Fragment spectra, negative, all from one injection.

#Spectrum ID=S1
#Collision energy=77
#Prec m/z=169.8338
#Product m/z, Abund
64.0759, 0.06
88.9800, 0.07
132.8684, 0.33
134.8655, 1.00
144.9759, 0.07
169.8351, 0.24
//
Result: Reads as inorganic or metal-containing ion. This scan alone may not settle the call. tR 1180 s.

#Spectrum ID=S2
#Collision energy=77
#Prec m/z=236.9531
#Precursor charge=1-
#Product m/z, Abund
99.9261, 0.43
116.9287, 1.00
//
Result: Reads as inorganic or metal-containing ion. This scan alone may not settle the call. tR 1180 s.

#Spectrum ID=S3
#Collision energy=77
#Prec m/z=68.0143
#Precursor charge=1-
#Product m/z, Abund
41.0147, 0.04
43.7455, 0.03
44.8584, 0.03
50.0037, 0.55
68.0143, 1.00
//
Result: Likely formula C3H3NO ([M-H]-, ion C3H2NO-). tR 1182 s.
Peak formulas, by exact mass: 50.0037: C3N- (H2O lost) | 68.0143: C3H2NO- precursor

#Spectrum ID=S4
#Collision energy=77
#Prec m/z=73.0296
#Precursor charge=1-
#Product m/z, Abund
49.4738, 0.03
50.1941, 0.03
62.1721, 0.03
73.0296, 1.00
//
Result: Tentative composition C3H5O2-. This scan alone may not settle the call. tR 1179 s.

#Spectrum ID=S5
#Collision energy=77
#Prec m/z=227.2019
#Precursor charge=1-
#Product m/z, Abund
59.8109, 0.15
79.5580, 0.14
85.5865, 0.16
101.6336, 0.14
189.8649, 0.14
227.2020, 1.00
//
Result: Composition C14H27O2-; not identified further. This scan alone may not settle the call. tR 1181 s.

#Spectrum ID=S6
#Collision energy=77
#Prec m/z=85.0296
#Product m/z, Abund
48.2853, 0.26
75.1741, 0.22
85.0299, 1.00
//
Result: Tentative composition C4H5O2-. This scan alone may not settle the call. tR 1180 s.

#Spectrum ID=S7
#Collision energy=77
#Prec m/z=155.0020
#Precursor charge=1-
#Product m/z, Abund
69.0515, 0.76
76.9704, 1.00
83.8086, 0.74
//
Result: Tentative composition C3H7O5S-. This scan alone may not settle the call. tR 1181 s.

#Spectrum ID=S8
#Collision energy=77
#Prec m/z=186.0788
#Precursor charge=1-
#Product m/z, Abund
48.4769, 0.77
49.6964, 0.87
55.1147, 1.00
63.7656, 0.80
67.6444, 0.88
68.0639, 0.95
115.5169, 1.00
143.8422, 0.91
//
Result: Composition C9H8N5-; not identified further. This scan alone may not settle the call. Some main peaks are unassigned, so the spectrum may be mixed. tR 1181 s.

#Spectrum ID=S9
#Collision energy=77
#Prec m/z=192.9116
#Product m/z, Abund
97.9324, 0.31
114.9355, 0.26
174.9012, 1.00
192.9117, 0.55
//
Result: Reads as inorganic or metal-containing ion. This scan alone may not settle the call. tR 1179 s.

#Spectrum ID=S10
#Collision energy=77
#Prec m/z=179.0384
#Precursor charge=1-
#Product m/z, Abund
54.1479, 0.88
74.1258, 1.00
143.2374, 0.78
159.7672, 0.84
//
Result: Composition C6H11O4S-; not identified further. This scan alone may not settle the call. Some main peaks are unassigned, so the spectrum may be mixed. tR 1181 s.

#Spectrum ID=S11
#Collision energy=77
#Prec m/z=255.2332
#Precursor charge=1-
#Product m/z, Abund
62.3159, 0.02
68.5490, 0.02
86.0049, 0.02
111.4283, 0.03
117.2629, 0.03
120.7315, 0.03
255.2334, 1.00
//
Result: Composition C16H31O2-; not identified further. This scan alone may not settle the call. tR 1181 s.

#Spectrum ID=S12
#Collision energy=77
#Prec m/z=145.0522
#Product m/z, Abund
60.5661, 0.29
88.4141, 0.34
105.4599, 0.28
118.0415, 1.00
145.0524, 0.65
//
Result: Likely formula C7H6N4 ([M-H]-, ion C7H5N4-). This scan alone may not settle the call. tR 1182 s.
Peak formulas, by exact mass: 118.0415: C6H4N3- (HCN lost) | 145.0524: C7H5N4- precursor

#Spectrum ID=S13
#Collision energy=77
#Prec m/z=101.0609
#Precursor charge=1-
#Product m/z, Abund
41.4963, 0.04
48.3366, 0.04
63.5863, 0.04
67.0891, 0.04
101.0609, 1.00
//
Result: Tentative composition C5H9O2-. This scan alone may not settle the call. tR 1182 s.

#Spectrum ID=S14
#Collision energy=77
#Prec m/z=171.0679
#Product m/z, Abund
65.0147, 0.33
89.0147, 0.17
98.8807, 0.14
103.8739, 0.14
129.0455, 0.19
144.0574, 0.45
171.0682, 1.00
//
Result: Likely formula C9H8N4 ([M-H]-, ion C9H7N4-). This scan alone may not settle the call. The spectrum may be mixed. tR 1183 s.
Peak formulas, by exact mass: 65.0147: C3HN2- | 129.0455: C8H5N2- (CH2N2 lost) | 144.0574: C8H6N3- (HCN lost) | 171.0682: C9H7N4- precursor

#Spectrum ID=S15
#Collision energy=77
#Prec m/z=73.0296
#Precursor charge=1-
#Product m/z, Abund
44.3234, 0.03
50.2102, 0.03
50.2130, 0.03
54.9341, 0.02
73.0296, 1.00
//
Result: Tentative composition C3H5O2-. This scan alone may not settle the call. tR 1182 s.

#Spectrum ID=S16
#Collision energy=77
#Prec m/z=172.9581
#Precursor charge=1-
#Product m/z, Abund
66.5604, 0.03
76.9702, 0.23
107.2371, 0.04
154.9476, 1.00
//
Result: Reads as inorganic or metal-containing ion. This scan alone may not settle the call. tR 1183 s.

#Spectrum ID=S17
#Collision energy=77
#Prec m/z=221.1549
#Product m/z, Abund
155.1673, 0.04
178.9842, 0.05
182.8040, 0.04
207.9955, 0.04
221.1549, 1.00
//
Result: Tentative composition C14H21O2-. May be an in-source fragment. tR 1179 s.

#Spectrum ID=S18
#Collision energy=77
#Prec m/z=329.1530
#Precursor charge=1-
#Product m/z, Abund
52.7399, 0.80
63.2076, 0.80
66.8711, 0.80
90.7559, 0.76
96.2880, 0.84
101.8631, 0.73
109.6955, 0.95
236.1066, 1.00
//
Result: Composition C17H26ClO4-; not identified further. Another ion of the same compound would help confirm this. Some main peaks are unassigned, so the spectrum may be mixed. tR 1181 s.

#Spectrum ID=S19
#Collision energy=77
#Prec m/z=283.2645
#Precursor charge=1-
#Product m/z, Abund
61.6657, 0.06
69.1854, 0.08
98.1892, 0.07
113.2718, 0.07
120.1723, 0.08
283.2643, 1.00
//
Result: Composition C18H35O2-; not identified further. This scan alone may not settle the call. tR 1184 s.

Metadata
Sample origin: Escherichia coli
Instrument: Thermo Orbitrap Exploris 240
Dose: 4x MIC
Strain: clinical isolate
Time: 0 h
Material: bacterial cell pellet
Study: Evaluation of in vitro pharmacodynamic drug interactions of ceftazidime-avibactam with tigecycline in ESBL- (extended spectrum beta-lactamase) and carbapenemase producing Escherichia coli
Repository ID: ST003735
